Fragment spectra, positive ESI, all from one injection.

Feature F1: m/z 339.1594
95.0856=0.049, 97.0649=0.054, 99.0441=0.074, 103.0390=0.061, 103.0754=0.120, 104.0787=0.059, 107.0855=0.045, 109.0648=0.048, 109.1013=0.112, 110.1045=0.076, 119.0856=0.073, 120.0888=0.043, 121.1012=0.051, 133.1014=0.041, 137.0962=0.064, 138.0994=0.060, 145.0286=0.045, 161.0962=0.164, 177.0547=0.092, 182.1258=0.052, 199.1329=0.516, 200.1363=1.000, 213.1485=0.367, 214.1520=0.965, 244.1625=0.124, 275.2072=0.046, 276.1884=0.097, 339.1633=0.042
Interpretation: Fragments with one fitting formula: 137.0962 C9H13O+, 121.1012 C9H13+, 119.0856 C9H11+, 109.1013 C8H13+, 103.0754 C5H11O2+, 103.0390 C4H7O3+, 99.0441 C5H7O2+, 97.0649 C6H9O+. Eluted at 9.4 min.

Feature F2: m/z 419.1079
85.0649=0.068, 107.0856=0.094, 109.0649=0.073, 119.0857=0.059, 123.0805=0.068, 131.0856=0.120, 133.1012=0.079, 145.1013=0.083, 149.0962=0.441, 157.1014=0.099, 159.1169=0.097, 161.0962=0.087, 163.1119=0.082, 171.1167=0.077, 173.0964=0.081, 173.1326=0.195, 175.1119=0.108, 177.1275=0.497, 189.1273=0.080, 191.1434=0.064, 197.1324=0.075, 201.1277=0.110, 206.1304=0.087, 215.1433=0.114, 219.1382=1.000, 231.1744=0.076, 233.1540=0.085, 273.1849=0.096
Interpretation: Fragments with one fitting formula: 173.1326 C13H17+, 171.1167 C13H15+, 163.1119 C11H15O+, 159.1169 C12H15+, 157.1014 C12H13+, 149.0962 C10H13O+, 145.1013 C11H13+, 133.1012 C10H13+, 131.0856 C10H11+, 123.0805 C8H11O+, 119.0857 C9H11+, 109.0649 C7H9O+, 107.0856 C8H11+, 85.0649 C5H9O+. Formula candidates: C19H19N2O9+ (score 0.21, explains 92%); C19H24BrN4O2+ (score 0.11, explains 96%). Eluted at 9.3 min.

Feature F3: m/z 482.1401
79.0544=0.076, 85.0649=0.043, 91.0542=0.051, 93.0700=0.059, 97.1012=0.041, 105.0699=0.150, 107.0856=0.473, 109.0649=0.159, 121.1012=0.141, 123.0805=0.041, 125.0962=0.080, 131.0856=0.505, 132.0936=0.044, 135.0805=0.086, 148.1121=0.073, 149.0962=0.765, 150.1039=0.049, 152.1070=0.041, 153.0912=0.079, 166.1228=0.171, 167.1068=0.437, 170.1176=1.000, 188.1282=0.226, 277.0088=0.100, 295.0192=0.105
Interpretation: Fragments with one fitting formula: 170.1176 C9H16NO2+, 167.1068 C10H15O2+, 166.1228 C10H16NO+, 153.0912 C9H13O2+, 149.0962 C10H13O+, 148.1121 C10H14N+, 135.0805 C9H11O+, 131.0856 C10H11+, 125.0962 C8H13O+, 121.1012 C9H13+, 109.0649 C7H9O+, 107.0856 C8H11+, 105.0699 C8H9+, 93.0700 C7H9+, 91.0542 C7H7+, 79.0544 C6H7+. Formula candidates: C20H24N3O11+ (score 0.18, explains 100%). Eluted at 8.6 min.

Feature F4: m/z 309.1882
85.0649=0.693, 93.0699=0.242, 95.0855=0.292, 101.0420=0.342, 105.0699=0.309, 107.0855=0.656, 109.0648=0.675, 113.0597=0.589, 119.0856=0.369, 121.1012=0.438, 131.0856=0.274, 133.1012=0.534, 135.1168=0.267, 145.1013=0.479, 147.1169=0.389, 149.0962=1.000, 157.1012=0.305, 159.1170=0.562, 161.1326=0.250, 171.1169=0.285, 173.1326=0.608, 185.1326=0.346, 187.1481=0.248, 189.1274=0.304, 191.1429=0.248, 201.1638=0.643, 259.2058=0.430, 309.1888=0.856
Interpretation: Fragments with one fitting formula: 173.1326 C13H17+, 161.1326 C12H17+, 159.1170 C12H15+, 149.0962 C10H13O+, 147.1169 C11H15+, 145.1013 C11H13+, 135.1168 C10H15+, 133.1012 C10H13+, 131.0856 C10H11+, 121.1012 C9H13+, 119.0856 C9H11+, 113.0597 C6H9O2+, 109.0648 C7H9O+, 107.0855 C8H11+, 105.0699 C8H9+, 95.0855 C7H11+, 93.0699 C7H9+, 85.0649 C5H9O+. Formula candidates: C18H29O2S+ (score 0.37, explains 100%). Eluted at 9.0 min.

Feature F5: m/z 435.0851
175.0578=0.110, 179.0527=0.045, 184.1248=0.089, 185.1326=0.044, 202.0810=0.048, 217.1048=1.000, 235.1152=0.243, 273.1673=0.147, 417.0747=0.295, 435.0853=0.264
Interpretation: Losses from the precursor: H2O to 417.0747. Formula candidates: C19H24BrN4OS+ (score 0.50, explains 90%); C19H19N2O8S+ (score 0.28, explains 87%). If right, neutral C19H23BrN4OS, [M+H]+. Under C19H24BrN4OS+: fragments: 417.0747 C19H22BrN4S+, 235.1152 C14H19OS+, 217.1048 C14H17S+, 185.1326 C14H17+, 179.0527 C10H11OS+, 175.0578 C11H11S+. Eluted at 9.4 min.

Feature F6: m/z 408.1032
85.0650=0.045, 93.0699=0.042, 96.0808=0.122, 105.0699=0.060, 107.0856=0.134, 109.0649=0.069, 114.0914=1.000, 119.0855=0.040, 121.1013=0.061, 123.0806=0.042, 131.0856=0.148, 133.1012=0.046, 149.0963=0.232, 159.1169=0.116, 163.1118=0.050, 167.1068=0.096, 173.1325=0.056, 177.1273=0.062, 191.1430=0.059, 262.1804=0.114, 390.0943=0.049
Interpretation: Fragments with one fitting formula: 173.1325 C13H17+, 167.1068 C10H15O2+, 159.1169 C12H15+, 149.0963 C10H13O+, 131.0856 C10H11+, 121.1013 C9H13+, 114.0914 C6H12NO+, 109.0649 C7H9O+, 107.0856 C8H11+, 105.0699 C8H9+, 96.0808 C6H10N+. Formula candidates: C13H24NNaO10P+ (score 0.46, explains 91%); C17H18N3O9+ (score 0.18, explains 91%). Eluted at 9.1 min.

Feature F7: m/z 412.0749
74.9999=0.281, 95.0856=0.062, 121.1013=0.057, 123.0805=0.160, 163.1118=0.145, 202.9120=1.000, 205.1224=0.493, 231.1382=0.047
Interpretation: Fragments with one fitting formula: 163.1118 C11H15O+, 123.0805 C8H11O+, 121.1013 C9H13+, 95.0856 C7H11+. Eluted at 9.3 min.

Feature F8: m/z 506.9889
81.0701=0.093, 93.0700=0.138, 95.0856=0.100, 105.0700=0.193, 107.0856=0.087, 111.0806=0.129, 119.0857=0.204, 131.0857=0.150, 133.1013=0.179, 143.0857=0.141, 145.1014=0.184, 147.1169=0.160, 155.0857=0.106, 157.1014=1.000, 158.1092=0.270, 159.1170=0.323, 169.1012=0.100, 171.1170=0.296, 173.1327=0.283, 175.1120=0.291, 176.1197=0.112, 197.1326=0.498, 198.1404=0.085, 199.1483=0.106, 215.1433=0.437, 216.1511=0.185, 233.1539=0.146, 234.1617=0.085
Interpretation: Fragments with one fitting formula: 173.1327 C13H17+, 171.1170 C13H15+, 169.1012 C13H13+, 159.1170 C12H15+, 157.1014 C12H13+, 155.0857 C12H11+, 147.1169 C11H15+, 145.1014 C11H13+, 143.0857 C11H11+, 133.1013 C10H13+, 131.0857 C10H11+, 119.0857 C9H11+, 111.0806 C7H11O+, 107.0856 C8H11+, 105.0700 C8H9+, 95.0856 C7H11+, 93.0700 C7H9+, 81.0701 C6H9+. Eluted at 9.0 min.

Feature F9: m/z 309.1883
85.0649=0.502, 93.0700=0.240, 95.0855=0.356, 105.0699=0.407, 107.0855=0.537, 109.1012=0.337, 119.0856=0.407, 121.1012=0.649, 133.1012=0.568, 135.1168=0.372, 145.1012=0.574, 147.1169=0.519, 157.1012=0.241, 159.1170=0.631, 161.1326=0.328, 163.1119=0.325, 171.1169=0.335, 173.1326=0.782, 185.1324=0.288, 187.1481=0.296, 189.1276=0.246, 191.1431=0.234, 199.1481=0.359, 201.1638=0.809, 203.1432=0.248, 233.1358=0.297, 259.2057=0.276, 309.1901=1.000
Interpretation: Fragments with one fitting formula: 173.1326 C13H17+, 163.1119 C11H15O+, 161.1326 C12H17+, 159.1170 C12H15+, 147.1169 C11H15+, 145.1012 C11H13+, 135.1168 C10H15+, 133.1012 C10H13+, 121.1012 C9H13+, 119.0856 C9H11+, 109.1012 C8H13+, 107.0855 C8H11+, 105.0699 C8H9+, 95.0855 C7H11+, 93.0700 C7H9+, 85.0649 C5H9O+. Formula candidates: C18H29O2S+ (score 0.45, explains 100%). Eluted at 9.4 min.

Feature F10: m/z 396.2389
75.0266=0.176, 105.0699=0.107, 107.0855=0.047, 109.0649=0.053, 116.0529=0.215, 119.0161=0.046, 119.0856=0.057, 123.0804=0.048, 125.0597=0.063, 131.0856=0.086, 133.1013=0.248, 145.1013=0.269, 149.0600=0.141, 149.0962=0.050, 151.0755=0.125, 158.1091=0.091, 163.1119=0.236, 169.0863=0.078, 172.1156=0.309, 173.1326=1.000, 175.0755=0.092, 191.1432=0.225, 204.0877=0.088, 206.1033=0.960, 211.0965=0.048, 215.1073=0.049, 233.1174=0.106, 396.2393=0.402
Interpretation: The ion is C21H34NO6+. This scan alone may not settle the call. Eluted at 8.7 min.
Fragment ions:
105.0699 C8H9+
107.0855 C8H11+
109.0649 C7H9O+
119.0856 C9H11+
123.0804 C8H11O+
125.0597 C7H9O2+
131.0856 C10H11+
133.1013 C10H13+
145.1013 C11H13+
149.0600 C9H9O2+
149.0962 C10H13O+
151.0755 C9H11O2+
163.1119 C11H15O+
169.0863 C9H13O3+
173.1326 C13H17+
175.0755 C11H11O2+
191.1432 C13H19O+
204.0877 C8H14NO5+
206.1033 C8H16NO5+
211.0965 C11H15O4+
215.1073 C14H15O2+
233.1174 C14H17O3+
396.2393 C21H34NO6+ (precursor)

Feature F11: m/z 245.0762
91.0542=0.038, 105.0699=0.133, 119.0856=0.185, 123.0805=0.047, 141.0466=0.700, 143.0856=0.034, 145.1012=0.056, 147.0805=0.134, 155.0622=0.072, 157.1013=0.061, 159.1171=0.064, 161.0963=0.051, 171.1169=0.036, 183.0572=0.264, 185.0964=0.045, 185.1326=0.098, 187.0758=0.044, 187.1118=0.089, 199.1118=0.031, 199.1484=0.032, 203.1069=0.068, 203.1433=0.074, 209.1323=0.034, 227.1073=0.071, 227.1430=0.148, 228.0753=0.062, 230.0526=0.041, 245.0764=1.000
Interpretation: Fragments with one fitting formula: 157.1013 C12H13+, 145.1012 C11H13+, 119.0856 C9H11+, 105.0699 C8H9+. Formula candidates: C11H18O2PS+ (score 0.16, explains 54%). Eluted at 9.1 min.

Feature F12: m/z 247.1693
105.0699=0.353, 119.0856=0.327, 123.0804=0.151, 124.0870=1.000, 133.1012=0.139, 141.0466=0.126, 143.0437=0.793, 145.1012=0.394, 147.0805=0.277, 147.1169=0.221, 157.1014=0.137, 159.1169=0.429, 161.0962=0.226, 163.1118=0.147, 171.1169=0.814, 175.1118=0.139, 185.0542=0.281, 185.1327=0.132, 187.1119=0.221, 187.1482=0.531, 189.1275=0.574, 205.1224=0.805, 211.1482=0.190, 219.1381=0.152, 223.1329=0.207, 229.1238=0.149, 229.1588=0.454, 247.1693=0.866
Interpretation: The ion is C16H23O2+. Eluted at 9.0 min.
Fragment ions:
105.0699 C8H9+
119.0856 C9H11+
123.0804 C8H11O+
133.1012 C10H13+
145.1012 C11H13+
147.0805 C10H11O+
147.1169 C11H15+
157.1014 C12H13+ loss of C4H10O2
159.1169 C12H15+ loss of C4H8O2
161.0962 C11H13O+ loss of C5H10O
163.1118 C11H15O+ loss of C5H8O
171.1169 C13H15+ loss of C3H8O2
175.1118 C12H15O+ loss of C4H8O
185.1327 C14H17+ loss of C2H6O2
187.1119 C13H15O+ loss of C3H8O
187.1482 C14H19+ loss of C2H4O2
189.1275 C13H17O+ loss of C3H6O
205.1224 C13H17O2+ loss of C3H6
211.1482 C16H19+ loss of 2 H2O
219.1381 C14H19O2+ loss of C2H4
229.1588 C16H21O+ loss of H2O
247.1693 C16H23O2+ (precursor)

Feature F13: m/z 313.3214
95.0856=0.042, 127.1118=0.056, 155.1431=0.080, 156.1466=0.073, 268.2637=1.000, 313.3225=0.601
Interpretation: [M+H]+ of C19H40N2O; a weak lead is N-[3-(dimethylamino)propyl]tetradecanamide, CCCCCCCCCCCCCC(=O)NCCCN(C)C or something close to it. Eluted at 9.5 min.
Structure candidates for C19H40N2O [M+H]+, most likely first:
N-[3-(dimethylamino)propyl]tetradecanamide, CCCCCCCCCCCCCC(=O)NCCCN(C)C: 0.64
not listed: 0.36
Fragment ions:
95.0856 C7H11+
127.1118 C8H15O+
155.1431 C10H19O+
268.2637 C17H34NO+ loss of C2H7N
313.3225 C19H41N2O+ (precursor)

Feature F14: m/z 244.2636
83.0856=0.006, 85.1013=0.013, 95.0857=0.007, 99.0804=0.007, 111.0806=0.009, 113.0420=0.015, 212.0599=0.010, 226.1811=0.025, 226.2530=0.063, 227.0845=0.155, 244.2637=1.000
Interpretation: Losses from the precursor: H2O to 226.2530. Fragments with one fitting formula: 85.1013 C6H13+. Eluted at 9.2 min.

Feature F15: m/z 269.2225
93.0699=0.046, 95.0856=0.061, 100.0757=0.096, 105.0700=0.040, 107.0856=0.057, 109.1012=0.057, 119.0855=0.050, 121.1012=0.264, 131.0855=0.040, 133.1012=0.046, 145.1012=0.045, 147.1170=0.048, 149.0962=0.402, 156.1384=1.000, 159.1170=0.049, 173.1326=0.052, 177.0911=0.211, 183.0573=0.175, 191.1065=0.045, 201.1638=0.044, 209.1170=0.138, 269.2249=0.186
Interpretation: Tentative composition C15H29N2O2+. This ion alone may not settle the call. Eluted at 9.4 min.
Fragment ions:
93.0699 C7H9+
95.0856 C7H11+
100.0757 C5H10NO+
105.0700 C8H9+
107.0856 C8H11+
109.1012 C8H13+
119.0855 C9H11+
121.1012 C9H13+
131.0855 C10H11+
133.1012 C10H13+
145.1012 C11H13+
147.1170 C11H15+
156.1384 C9H18NO+
159.1170 C12H15+
173.1326 C13H17+ loss of C2H12N2O2
269.2249 C15H29N2O2+ (precursor)

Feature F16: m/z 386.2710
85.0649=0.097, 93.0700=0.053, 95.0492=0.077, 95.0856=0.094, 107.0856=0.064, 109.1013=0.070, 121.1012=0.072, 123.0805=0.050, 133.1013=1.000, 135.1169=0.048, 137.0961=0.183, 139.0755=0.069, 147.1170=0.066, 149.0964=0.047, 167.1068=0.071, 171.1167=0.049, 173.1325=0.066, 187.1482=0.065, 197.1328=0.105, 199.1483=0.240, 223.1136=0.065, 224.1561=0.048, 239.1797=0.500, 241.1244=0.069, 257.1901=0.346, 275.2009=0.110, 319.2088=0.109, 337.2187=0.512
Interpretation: Fragments with one fitting formula: 173.1325 C13H17+, 167.1068 C10H15O2+, 147.1170 C11H15+, 139.0755 C8H11O2+, 137.0961 C9H13O+, 133.1013 C10H13+, 123.0805 C8H11O+, 121.1012 C9H13+, 109.1013 C8H13+, 107.0856 C8H11+, 95.0856 C7H11+, 95.0492 C6H7O+, 93.0700 C7H9+, 85.0649 C5H9O+. Eluted at 8.8 min.

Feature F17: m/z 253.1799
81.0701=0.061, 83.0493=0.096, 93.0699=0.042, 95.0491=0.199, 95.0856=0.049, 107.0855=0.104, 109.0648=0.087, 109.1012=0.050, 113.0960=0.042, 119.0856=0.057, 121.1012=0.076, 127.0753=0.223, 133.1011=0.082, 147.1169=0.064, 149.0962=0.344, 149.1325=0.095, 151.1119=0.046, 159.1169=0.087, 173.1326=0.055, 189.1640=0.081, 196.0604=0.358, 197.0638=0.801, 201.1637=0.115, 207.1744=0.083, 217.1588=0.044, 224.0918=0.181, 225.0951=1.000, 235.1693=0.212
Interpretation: Ion C15H25O3+, likely [M+H]+ of C15H24O3; structure open. Eluted at 9.1 min.

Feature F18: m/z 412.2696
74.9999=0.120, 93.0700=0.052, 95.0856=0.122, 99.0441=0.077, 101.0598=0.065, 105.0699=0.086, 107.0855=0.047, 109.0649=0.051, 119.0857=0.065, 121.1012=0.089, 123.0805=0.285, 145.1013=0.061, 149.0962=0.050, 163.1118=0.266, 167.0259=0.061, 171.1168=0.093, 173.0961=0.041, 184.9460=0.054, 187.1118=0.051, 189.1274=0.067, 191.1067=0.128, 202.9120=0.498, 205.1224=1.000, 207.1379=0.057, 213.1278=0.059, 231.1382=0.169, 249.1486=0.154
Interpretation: Ion C22H38NO6+, likely [M+NH4]+ of C22H34O6; structure open. Eluted at 9.1 min.
Fragment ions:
93.0700 C7H9+
95.0856 C7H11+
99.0441 C5H7O2+
101.0598 C5H9O2+
105.0699 C8H9+
107.0855 C8H11+
109.0649 C7H9O+
119.0857 C9H11+
121.1012 C9H13+
123.0805 C8H11O+
145.1013 C11H13+
149.0962 C10H13O+
163.1118 C11H15O+
171.1168 C13H15+
173.0961 C12H13O+
187.1118 C13H15O+
189.1274 C13H17O+
191.1067 C12H15O2+
205.1224 C13H17O2+
207.1379 C13H19O2+
213.1278 C15H17O+
249.1486 C15H21O3+

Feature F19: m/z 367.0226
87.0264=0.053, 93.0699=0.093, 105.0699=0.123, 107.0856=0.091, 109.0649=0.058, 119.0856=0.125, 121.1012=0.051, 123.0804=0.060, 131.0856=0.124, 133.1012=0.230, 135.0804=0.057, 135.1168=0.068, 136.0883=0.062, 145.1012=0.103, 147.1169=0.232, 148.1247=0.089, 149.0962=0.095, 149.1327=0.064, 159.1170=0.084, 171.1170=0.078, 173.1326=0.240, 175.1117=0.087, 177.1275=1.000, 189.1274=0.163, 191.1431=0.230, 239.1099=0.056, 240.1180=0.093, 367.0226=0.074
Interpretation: Fragments with one fitting formula: 159.1170 C12H15+, 149.1327 C11H17+, 149.0962 C10H13O+, 147.1169 C11H15+, 145.1012 C11H13+, 135.1168 C10H15+, 135.0804 C9H11O+, 133.1012 C10H13+, 131.0856 C10H11+, 123.0804 C8H11O+, 121.1012 C9H13+, 119.0856 C9H11+, 109.0649 C7H9O+, 107.0856 C8H11+, 105.0699 C8H9+, 93.0699 C7H9+. Formula candidates: C15H22BrCl2O+ (score 0.12, explains 96%). Eluted at 9.0 min.

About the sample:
Source given for the study: environmental samples
Acquired on: Q Exactive
Study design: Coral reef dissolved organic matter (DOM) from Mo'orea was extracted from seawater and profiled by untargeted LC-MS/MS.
Setting: coral reef, Mo'orea
Method: Q Exactive LC-MS/MS, PPL extract
Material: seawater DOM (PPL extract)
Study: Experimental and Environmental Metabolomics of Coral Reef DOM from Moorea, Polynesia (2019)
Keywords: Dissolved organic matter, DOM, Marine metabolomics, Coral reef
